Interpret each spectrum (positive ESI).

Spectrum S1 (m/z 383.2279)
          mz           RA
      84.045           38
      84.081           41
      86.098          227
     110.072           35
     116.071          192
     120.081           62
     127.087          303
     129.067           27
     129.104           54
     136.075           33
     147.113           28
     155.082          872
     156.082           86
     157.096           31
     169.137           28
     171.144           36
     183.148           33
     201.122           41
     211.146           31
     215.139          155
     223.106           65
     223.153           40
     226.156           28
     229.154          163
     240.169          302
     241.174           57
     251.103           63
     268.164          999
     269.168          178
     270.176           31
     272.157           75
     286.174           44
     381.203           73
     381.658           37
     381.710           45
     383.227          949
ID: Best ion formula, uncertain: C18H31N4O5+. A better scan would help confirm this. Retention 148 s.

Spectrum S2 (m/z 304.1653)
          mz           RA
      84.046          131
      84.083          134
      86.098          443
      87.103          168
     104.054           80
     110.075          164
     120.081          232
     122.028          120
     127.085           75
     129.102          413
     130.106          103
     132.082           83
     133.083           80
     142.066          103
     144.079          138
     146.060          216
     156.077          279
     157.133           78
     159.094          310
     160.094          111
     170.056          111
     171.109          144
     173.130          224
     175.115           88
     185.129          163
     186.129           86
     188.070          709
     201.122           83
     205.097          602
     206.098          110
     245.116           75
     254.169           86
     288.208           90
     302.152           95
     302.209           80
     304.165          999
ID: Composition C16H22N3O3+; not identified further. A better scan would help confirm this. Retention 148 s.

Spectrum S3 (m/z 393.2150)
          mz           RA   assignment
      86.098          511
     101.074          193
     110.072          329    C5H8N3+
     116.070          178  C5H10NO2+
     120.081          442    C8H10N+
     129.104          253
     132.102          165  C6H14NO2+
     136.077          127
     166.087          548  C9H12NO2+
     167.079          203
     182.127          162
     183.112          507 C9H15N2O2+
     183.150          143 C10H19N2O+
     187.107          144 C8H15N2O3+
     200.140          167 C9H18N3O2+
     211.106          110
     211.140          216 C6H19N4O4+
     213.158          115
     216.086          133  C9H14NO5+
     217.079          168
     217.118          131 C9H17N2O4+
     228.132          188
     243.135          193 C11H19N2O4+
     261.093          239
     263.136          107 C9H19N4O5+
     279.133          999 C14H19N2O4+
     280.136          204
     287.162          218 C16H21N3O2+•
     297.162          114
     300.105          164
     314.174          241
     375.202          479 C19H27N4O4+ (loss of H2O)
     376.196          132
     386.212          115
     391.710          163
     393.214          982 C19H29N4O5+ precursor
ID: Best ion formula, uncertain: C19H29N4O5+. (p = 0.79). Retention 148 s.
Ranked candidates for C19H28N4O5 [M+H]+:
- Gln-Val-Phe, CC(C)C(NC(=O)C(N)CCC(N)=O)C(=O)NC(Cc1ccccc1)C(=O)O (4%)
- Leu-Asn-Phe, CC(C)CC(N)C(=O)NC(CC(N)=O)C(=O)NC(Cc1ccccc1)C(=O)O (4%)
- Ile-Asn-Phe, CCC(C)C(N)C(=O)NC(CC(N)=O)C(=O)NC(Cc1ccccc1)C(=O)O (3%)
- Asn-Ile-Phe, CCC(C)C(NC(=O)C(N)CC(N)=O)C(=O)NC(Cc1ccccc1)C(=O)O (3%)
- something else (86%)

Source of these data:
Organism or sample type: Mus musculus
MS platform: maXis
Preparation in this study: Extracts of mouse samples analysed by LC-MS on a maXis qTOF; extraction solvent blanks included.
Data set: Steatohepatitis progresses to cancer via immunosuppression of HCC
